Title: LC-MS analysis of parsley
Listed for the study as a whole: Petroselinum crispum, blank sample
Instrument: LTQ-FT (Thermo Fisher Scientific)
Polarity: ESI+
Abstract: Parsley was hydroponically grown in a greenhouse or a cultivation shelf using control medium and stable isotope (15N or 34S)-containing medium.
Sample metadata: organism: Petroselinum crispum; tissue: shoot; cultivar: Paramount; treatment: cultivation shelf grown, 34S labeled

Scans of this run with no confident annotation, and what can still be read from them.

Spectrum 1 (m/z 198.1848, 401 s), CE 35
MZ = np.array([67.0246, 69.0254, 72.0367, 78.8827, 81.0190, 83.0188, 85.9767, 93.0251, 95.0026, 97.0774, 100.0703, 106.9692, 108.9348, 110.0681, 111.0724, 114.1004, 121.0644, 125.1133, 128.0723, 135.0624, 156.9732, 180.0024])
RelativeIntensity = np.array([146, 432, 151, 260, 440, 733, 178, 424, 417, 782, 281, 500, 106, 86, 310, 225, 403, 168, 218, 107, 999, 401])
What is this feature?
Best ion formula, uncertain: C12H24NO+. Much of the strong signal is not assigned to this ion.

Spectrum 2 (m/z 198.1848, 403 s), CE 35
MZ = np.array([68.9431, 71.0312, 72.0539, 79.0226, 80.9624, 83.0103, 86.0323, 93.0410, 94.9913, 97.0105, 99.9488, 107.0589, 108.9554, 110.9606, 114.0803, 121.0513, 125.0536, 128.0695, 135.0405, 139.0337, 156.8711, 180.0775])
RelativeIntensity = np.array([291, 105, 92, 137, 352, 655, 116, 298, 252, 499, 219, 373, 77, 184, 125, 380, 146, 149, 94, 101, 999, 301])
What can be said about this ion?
Best ion formula, uncertain: C12H24NO+. Much of the strong signal is not assigned to this ion.

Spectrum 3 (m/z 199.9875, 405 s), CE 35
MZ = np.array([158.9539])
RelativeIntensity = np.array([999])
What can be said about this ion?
Likely inorganic or metal-containing ion. A better scan would help confirm this.

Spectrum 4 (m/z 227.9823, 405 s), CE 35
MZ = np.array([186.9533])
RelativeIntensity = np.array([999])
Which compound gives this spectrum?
Likely inorganic or metal-containing ion. A better scan would help confirm this.

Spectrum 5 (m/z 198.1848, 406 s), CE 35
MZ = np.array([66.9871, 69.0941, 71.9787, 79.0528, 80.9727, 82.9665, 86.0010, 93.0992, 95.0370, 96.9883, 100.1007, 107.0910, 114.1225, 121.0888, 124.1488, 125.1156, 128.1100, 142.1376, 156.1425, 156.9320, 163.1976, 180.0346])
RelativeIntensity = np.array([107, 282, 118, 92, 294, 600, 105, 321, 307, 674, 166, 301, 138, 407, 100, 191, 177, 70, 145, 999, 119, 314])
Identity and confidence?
Best ion formula, uncertain: C12H24NO+. Much of the strong signal is not assigned to this ion.

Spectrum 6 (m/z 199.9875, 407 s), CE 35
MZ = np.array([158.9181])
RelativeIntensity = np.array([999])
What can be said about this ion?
Likely inorganic or metal-containing ion. A better scan would help confirm this. The spectrum may be mixed.

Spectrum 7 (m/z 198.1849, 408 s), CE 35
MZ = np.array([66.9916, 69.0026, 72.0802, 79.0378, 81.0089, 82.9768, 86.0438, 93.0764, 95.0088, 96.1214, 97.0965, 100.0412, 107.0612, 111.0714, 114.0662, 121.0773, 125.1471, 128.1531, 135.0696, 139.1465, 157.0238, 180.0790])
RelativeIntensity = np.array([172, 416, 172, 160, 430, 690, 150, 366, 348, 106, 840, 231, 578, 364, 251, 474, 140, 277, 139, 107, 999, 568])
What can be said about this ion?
Best ion formula, uncertain: C12H24NO+. Much of the strong signal is not assigned to this ion.

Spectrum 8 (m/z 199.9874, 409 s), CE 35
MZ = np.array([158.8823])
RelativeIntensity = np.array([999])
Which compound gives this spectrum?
Likely inorganic or metal-containing ion. A better scan would help confirm this. The spectrum may be mixed.

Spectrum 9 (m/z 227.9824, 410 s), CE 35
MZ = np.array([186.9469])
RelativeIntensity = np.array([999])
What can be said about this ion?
Likely inorganic or metal-containing ion. A better scan would help confirm this.

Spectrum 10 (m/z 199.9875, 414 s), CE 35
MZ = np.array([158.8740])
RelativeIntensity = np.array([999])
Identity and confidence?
Likely inorganic or metal-containing ion. A better scan would help confirm this.

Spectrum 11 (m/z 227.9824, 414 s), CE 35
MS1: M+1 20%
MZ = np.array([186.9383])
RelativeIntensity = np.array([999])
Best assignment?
Likely inorganic or metal-containing ion.

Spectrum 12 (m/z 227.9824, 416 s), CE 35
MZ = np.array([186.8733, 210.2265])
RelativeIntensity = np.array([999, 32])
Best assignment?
Likely inorganic or metal-containing ion.

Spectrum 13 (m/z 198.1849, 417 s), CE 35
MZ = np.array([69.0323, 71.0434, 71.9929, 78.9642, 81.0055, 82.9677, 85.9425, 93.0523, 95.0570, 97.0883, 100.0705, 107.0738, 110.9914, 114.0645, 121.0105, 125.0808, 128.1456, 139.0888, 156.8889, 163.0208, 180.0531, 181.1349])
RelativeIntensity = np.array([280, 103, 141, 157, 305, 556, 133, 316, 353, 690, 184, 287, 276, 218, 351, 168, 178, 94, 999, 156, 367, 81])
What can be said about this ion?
Best ion formula, uncertain: C12H24NO+. Much of the strong signal is not assigned to this ion.

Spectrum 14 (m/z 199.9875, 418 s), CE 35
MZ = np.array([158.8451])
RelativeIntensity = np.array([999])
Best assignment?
Likely inorganic or metal-containing ion. A better scan would help confirm this.

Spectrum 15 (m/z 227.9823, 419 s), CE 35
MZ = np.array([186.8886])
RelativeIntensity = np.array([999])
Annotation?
Likely inorganic or metal-containing ion.
